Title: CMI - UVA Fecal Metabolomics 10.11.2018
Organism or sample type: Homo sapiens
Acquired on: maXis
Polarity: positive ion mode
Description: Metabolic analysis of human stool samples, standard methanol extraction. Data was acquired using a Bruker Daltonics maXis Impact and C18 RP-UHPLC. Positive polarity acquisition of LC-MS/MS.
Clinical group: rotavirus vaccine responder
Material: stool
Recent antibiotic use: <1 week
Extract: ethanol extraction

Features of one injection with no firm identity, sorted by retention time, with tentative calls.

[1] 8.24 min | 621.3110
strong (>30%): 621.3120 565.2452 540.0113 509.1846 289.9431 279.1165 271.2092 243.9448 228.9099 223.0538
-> Best ion formula, uncertain: C33H51O7P2+. This scan alone may not settle the call.

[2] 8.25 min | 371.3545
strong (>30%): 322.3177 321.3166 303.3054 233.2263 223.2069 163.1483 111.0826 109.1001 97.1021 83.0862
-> Best ion formula, uncertain: C23H47O3+.

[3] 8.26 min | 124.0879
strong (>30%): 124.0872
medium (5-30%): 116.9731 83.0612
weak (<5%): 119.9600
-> Best ion formula, uncertain: C6H10N3+.

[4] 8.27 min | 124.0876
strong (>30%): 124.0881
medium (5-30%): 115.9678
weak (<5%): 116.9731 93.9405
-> C6H10N3+; most likely C6H9N3 as [M+H]+. No structure assigned.

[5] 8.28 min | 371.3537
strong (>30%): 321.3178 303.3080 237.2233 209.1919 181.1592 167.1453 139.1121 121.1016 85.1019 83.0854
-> [M+H]+ of C23H46O3; a weak lead is methyl 13-hydroxydocosanoate, CCCCCCCCCC(O)CCCCCCCCCCCC(=O)OC or something close to it.
Possible structures for C23H46O3 [M+H]+ (probability): Methyl 22-hydroxydocosanoate, COC(=O)CCCCCCCCCCCCCCCCCCCCCO: 0.10; methyl 12-hydroxydocosanoate, CCCCCCCCCCC(O)CCCCCCCCCCC(=O)OC: 0.06; methyl 17-hydroxydocosanoate, CCCCCC(O)CCCCCCCCCCCCCCCC(=O)OC: 0.05; methyl 11-hydroxydocosanoate, CCCCCCCCCCCC(O)CCCCCCCCCC(=O)OC: 0.04; methyl 13-hydroxydocosanoate, CCCCCCCCCC(O)CCCCCCCCCCCC(=O)OC: 0.03; other: 0.72
Peak assignments: m/z 321.3178 C22H41O+ (CH6O2 lost); m/z 303.3080 C22H39+ (CH8O3 lost); m/z 181.1592 C12H21O+; m/z 167.1453 C11H19O+; m/z 139.1121 C9H15O+; m/z 121.1016 C9H13+; m/z 85.1019 C6H13+; m/z 83.0854 C6H11+

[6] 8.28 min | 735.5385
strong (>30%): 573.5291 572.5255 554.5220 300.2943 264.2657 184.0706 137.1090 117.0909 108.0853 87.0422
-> Fragments with one fitting formula: 137.1090 C8H13N2+. No formula scored well. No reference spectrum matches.

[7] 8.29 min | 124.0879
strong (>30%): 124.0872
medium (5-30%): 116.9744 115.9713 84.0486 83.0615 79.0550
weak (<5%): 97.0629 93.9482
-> Best ion formula, uncertain: C6H10N3+.

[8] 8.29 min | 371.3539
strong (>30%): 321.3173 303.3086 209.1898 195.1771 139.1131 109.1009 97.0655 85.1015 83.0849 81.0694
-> [M+H]+ of C23H46O3; a weak lead is methyl 13-hydroxydocosanoate, CCCCCCCCCC(O)CCCCCCCCCCCC(=O)OC or something close to it.
Possible structures for C23H46O3 [M+H]+ (probability): Methyl 22-hydroxydocosanoate, COC(=O)CCCCCCCCCCCCCCCCCCCCCO: 0.10; methyl 12-hydroxydocosanoate, CCCCCCCCCCC(O)CCCCCCCCCCC(=O)OC: 0.06; methyl 17-hydroxydocosanoate, CCCCCC(O)CCCCCCCCCCCCCCCC(=O)OC: 0.05; methyl 11-hydroxydocosanoate, CCCCCCCCCCCC(O)CCCCCCCCCC(=O)OC: 0.04; methyl 13-hydroxydocosanoate, CCCCCCCCCC(O)CCCCCCCCCCCC(=O)OC: 0.03; other: 0.72
Peak assignments: m/z 321.3173 C22H41O+ (CH6O2 lost); m/z 303.3086 C22H39+ (CH8O3 lost); m/z 139.1131 C9H15O+; m/z 109.1009 C8H13+; m/z 97.0655 C6H9O+; m/z 85.1015 C6H13+; m/z 83.0849 C6H11+; m/z 81.0694 C6H9+

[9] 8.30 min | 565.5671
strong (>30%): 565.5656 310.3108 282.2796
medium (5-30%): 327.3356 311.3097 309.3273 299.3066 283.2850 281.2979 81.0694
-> Likely N-[2-(hexadecanoylamino)ethyl]octadecanamide, CCCCCCCCCCCCCCCCCC(=O)NCCNC(=O)CCCCCCCCCCCCCCC or a close isomer (C36H72N2O2, [M+H]+).
Possible structures for C36H72N2O2 [M+H]+ (probability): N-[2-(hexadecanoylamino)ethyl]octadecanamide, CCCCCCCCCCCCCCCCCC(=O)NCCNC(=O)CCCCCCCCCCCCCCC: 0.70; other: 0.30
Peak assignments: m/z 565.5656 C36H73N2O2+ precursor; m/z 311.3097 C19H39N2O+; m/z 310.3108 C20H40NO+; m/z 309.3273 C20H41N2+; m/z 299.3066 C18H39N2O+; m/z 282.2796 C18H36NO+; m/z 281.2979 C18H37N2+; m/z 81.0694 C6H9+

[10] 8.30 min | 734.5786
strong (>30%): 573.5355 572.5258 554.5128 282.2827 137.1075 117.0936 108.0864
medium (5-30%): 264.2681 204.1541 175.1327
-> C40H80NO10+; most likely C40H79NO10 as [M+H]+. No structure assigned. This scan alone may not settle the call.
Peak assignments: m/z 572.5258 C34H70NO5+; m/z 554.5128 C38H66O2+•; m/z 282.2827 C18H36NO+

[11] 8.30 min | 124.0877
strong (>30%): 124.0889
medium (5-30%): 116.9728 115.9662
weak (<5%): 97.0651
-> Best ion formula, uncertain: C6H10N3+.

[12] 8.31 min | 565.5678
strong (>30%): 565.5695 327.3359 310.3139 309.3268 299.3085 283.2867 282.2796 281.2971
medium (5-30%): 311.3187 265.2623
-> Likely N-[2-(hexadecanoylamino)ethyl]octadecanamide, CCCCCCCCCCCCCCCCCC(=O)NCCNC(=O)CCCCCCCCCCCCCCC or a close isomer (C36H72N2O2, [M+H]+).
Possible structures for C36H72N2O2 [M+H]+ (probability): N-[2-(hexadecanoylamino)ethyl]octadecanamide, CCCCCCCCCCCCCCCCCC(=O)NCCNC(=O)CCCCCCCCCCCCCCC: 0.70; other: 0.30
Peak assignments: m/z 565.5695 C36H73N2O2+ precursor; m/z 310.3139 C20H40NO+; m/z 309.3268 C20H41N2+; m/z 299.3085 C18H39N2O+; m/z 282.2796 C18H36NO+; m/z 281.2971 C18H37N2+

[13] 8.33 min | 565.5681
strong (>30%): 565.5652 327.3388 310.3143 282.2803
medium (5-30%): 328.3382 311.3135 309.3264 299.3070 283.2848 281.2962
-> Likely N-[2-(hexadecanoylamino)ethyl]octadecanamide, CCCCCCCCCCCCCCCCCC(=O)NCCNC(=O)CCCCCCCCCCCCCCC or a close isomer (C36H72N2O2, [M+H]+).
Possible structures for C36H72N2O2 [M+H]+ (probability): N-[2-(hexadecanoylamino)ethyl]octadecanamide, CCCCCCCCCCCCCCCCCC(=O)NCCNC(=O)CCCCCCCCCCCCCCC: 0.71; other: 0.29
Peak assignments: m/z 565.5652 C36H73N2O2+ precursor; m/z 327.3388 C20H43N2O+; m/z 310.3143 C20H40NO+; m/z 309.3264 C20H41N2+; m/z 299.3070 C18H39N2O+; m/z 282.2803 C18H36NO+; m/z 281.2962 C18H37N2+

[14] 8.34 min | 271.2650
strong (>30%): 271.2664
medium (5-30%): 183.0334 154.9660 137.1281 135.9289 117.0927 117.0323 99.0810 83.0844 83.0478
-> Best ion formula, uncertain: C17H35O2+.

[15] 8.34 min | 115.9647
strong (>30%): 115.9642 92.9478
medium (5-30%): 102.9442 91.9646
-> Likely inorganic or metal-containing ion. This scan alone may not settle the call.

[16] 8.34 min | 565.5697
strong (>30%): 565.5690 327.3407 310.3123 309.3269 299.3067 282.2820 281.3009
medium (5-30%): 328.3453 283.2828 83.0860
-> [M+H]+ of C36H72N2O2; a weak lead is N-[2-(hexadecanoylamino)ethyl]octadecanamide, CCCCCCCCCCCCCCCCCC(=O)NCCNC(=O)CCCCCCCCCCCCCCC or something close to it.
Possible structures for C36H72N2O2 [M+H]+ (probability): N-[2-(hexadecanoylamino)ethyl]octadecanamide, CCCCCCCCCCCCCCCCCC(=O)NCCNC(=O)CCCCCCCCCCCCCCC: 0.70; other: 0.30
Peak assignments: m/z 565.5690 C36H73N2O2+ precursor; m/z 327.3407 C20H43N2O+; m/z 310.3123 C20H40NO+; m/z 309.3269 C20H41N2+; m/z 299.3067 C18H39N2O+; m/z 282.2820 C18H36NO+; m/z 83.0860 C6H11+

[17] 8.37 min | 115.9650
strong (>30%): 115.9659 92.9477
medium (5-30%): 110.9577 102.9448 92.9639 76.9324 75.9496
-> Likely inorganic or metal-containing ion.

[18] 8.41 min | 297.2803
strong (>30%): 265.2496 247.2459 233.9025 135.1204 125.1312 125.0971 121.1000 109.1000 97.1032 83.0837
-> Composition C19H37O2+; not identified further. Some main peaks are unassigned, so the spectrum may be mixed.

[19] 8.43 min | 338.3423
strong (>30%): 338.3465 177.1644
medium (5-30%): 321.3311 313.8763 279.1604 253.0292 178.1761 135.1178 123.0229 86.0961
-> Best ion formula, uncertain: C22H44NO+. This scan alone may not settle the call.

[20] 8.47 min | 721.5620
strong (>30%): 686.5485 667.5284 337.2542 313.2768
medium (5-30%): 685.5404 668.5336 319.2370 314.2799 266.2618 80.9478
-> Composition C43H77O8+; not identified further. This scan alone may not settle the call.

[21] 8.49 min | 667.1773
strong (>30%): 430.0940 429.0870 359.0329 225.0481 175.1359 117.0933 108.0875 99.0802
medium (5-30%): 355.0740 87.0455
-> Likely siloxane background ion. This scan alone may not settle the call.

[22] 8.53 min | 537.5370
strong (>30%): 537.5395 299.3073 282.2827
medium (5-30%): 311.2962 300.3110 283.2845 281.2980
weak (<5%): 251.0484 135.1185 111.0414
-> [M+H]+ of C34H68N2O2; a weak lead is N-[2-(hexadecanoylamino)ethyl]hexadecanamide, CCCCCCCCCCCCCCCC(=O)NCCNC(=O)CCCCCCCCCCCCCCC or something close to it.
Possible structures for C34H68N2O2 [M+H]+ (probability): N-[2-(hexadecanoylamino)ethyl]hexadecanamide, CCCCCCCCCCCCCCCC(=O)NCCNC(=O)CCCCCCCCCCCCCCC: 0.64; other: 0.36
Peak assignments: m/z 537.5395 C34H69N2O2+ precursor; m/z 311.2962 C20H39O2+; m/z 299.3073 C18H39N2O+; m/z 282.2827 C18H36NO+; m/z 281.2980 C18H37N2+

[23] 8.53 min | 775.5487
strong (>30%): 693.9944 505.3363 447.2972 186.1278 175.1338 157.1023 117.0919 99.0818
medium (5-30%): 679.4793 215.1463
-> Fragments with one fitting formula: 157.1023 C12H13+, 99.0818 C6H11O+. No formula scored well. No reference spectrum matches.

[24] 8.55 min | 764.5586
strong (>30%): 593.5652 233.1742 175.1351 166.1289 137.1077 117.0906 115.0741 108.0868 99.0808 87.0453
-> Best ion formula, uncertain: C44H79NO7P+. This scan alone may not settle the call.

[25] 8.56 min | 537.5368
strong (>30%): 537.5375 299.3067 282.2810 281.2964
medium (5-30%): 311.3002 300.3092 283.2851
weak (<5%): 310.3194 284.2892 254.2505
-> [M+H]+ of C34H68N2O2; a weak lead is N-[2-(hexadecanoylamino)ethyl]hexadecanamide, CCCCCCCCCCCCCCCC(=O)NCCNC(=O)CCCCCCCCCCCCCCC or something close to it.
Possible structures for C34H68N2O2 [M+H]+ (probability): N-[2-(hexadecanoylamino)ethyl]hexadecanamide, CCCCCCCCCCCCCCCC(=O)NCCNC(=O)CCCCCCCCCCCCCCC: 0.65; other: 0.35
Peak assignments: m/z 537.5375 C34H69N2O2+ precursor; m/z 299.3067 C18H39N2O+; m/z 282.2810 C18H36NO+; m/z 281.2964 C18H37N2+; m/z 254.2505 C16H32NO+

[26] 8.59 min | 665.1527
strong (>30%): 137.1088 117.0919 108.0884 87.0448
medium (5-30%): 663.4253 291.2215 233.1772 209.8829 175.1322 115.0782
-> Fragments with one fitting formula: 137.1088 C8H13N2+, 87.0448 C4H7O2+. No formula scored well. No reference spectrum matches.

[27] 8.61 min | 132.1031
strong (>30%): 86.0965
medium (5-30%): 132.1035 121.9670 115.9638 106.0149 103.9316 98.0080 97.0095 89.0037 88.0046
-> [M+H]+ of C6H13NO2; a weak lead is Leucine, CC(C)CC(N)C(=O)O or something close to it. This scan alone may not settle the call.
Possible structures for C6H13NO2 [M+H]+ (probability): Leucine, CC(C)CC(N)C(=O)O: 0.54; Isoleucine, CCC(C)C(N)C(=O)O: 0.10; other: 0.36
Peak assignments: m/z 132.1035 C6H14NO2+ precursor; m/z 86.0965 C5H12N+ (CH2O2 lost)

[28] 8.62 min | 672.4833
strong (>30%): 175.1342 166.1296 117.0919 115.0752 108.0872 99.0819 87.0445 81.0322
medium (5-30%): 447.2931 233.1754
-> Fragments with one fitting formula: 99.0819 C6H11O+, 87.0445 C4H7O2+. No formula scored well. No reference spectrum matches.

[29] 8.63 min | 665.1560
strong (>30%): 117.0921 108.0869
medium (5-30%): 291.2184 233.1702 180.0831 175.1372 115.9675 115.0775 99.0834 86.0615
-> Fragments with one fitting formula: 86.0615 C4H8NO+. No formula scored well. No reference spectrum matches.

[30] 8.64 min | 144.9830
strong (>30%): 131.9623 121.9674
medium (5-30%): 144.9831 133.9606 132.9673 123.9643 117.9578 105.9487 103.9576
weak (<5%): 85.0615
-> Likely inorganic or metal-containing ion.
